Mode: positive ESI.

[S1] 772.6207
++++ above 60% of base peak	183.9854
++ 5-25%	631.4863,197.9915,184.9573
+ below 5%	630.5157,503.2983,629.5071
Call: Ion formula probably C44H87NO7P+. A better scan would help confirm this. Some main peaks are unassigned, so the spectrum may be mixed. RT 1305 s.

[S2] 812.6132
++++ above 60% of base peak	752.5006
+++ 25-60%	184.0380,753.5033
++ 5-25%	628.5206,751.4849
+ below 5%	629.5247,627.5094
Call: Ion formula C46H87NO8P+; adduct and structure open. A better scan would help confirm this. Some main peaks are unassigned, so the spectrum may be mixed. RT 1315 s.

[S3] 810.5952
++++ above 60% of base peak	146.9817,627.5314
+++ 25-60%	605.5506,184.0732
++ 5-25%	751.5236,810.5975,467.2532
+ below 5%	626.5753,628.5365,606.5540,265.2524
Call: Ion formula C44H86NNaO8P+; adduct and structure open. A better scan would help confirm this. RT 1318 s.
Fragment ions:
  146.9817 C2H5NaO4P+
  467.2532 C23H41NaO6P+
  605.5506 C39H73O4+
  627.5314 C39H72NaO4+
  751.5236 C41H77NaO8P+ (loss of C3H9N)
  810.5975 C44H86NNaO8P+ (precursor)

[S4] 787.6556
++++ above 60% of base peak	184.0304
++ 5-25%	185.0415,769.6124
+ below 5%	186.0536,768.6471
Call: Ion formula probably C45H90N2O6P+. The selected precursor is its M+2 isotope peak. RT 1318 s.

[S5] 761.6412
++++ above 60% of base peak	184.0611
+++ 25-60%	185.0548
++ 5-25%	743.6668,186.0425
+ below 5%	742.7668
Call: Ion formula probably C43H88N2O6P+. The selected precursor is its M+2 isotope peak. RT 1322 s.

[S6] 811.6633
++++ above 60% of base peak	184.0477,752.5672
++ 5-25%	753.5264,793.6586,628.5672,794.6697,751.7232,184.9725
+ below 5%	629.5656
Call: Ion formula probably C47H92N2O6P+. A better scan would help confirm this. RT 1326 s.

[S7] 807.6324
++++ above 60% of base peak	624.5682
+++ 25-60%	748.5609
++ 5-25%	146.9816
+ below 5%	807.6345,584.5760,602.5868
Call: A weak lead: SM 40:2;O2, C45H89N2O6P, [M+Na]+. RT 1333 s.
Fragment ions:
  146.9816 C2H5NaO4P+
  748.5609 C42H80NNaO6P+ (loss of C3H9N)
  807.6345 C45H89N2NaO6P+ (precursor)

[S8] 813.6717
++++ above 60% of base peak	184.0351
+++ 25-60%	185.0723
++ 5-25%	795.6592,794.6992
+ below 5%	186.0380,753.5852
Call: Ion formula probably C47H92N2O6P+. The selected precursor is its M+2 isotope peak. RT 1336 s.

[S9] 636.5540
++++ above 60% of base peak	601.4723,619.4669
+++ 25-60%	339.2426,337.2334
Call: Ion formula probably C39H74NO5+. A better scan would help confirm this. Some main peaks are unassigned, so the spectrum may be mixed. RT 1341 s.

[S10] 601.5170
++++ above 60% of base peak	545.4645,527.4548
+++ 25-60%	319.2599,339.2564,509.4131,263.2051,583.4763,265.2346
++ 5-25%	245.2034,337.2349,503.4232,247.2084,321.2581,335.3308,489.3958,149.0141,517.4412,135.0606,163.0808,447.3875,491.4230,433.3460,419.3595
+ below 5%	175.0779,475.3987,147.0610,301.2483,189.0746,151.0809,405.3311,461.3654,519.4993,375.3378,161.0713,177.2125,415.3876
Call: Ion formula probably C39H69O4+. A better scan would help confirm this. Some main peaks are unassigned, so the spectrum may be mixed. RT 1342 s.

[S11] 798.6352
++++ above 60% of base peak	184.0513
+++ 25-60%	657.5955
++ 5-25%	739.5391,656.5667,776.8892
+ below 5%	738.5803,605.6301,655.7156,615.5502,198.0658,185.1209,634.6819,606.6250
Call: Probably PC O-38:3, C46H88NO7P, as [M+H]+. A better scan would help confirm this. RT 1343 s.
Fragment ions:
  657.5955 C40H82O4P+
  738.5803 C43H81NO6P+ (loss of C3H8O)

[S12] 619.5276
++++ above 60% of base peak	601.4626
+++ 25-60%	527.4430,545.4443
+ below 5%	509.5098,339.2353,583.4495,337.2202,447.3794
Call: Ion formula probably C39H71O5+. A better scan would help confirm this. Some main peaks are unassigned, so the spectrum may be mixed. RT 1346 s.

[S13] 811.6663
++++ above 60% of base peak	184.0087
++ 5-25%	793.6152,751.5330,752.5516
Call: Ion formula probably C47H92N2O6P+. A better scan would help confirm this. RT 1347 s.

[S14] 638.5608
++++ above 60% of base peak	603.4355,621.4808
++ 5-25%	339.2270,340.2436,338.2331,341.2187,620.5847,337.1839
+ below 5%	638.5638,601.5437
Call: Likely inorganic or metal-containing ion. A better scan would help confirm this. RT 1348 s.

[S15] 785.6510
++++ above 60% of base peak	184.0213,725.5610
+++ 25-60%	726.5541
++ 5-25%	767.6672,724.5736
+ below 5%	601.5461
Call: Ion formula probably C45H90N2O6P+. A better scan would help confirm this. Some main peaks are unassigned, so the spectrum may be mixed. RT 1350 s.

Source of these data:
Organism or sample type: Homo sapiens
Acquired on: LTQ Velos ETD
Run details: clinical group: undiagnosed disease network participant (proband or relative); material: blood plasma; method: LC-MS/MS lipidomics positive mode
Title: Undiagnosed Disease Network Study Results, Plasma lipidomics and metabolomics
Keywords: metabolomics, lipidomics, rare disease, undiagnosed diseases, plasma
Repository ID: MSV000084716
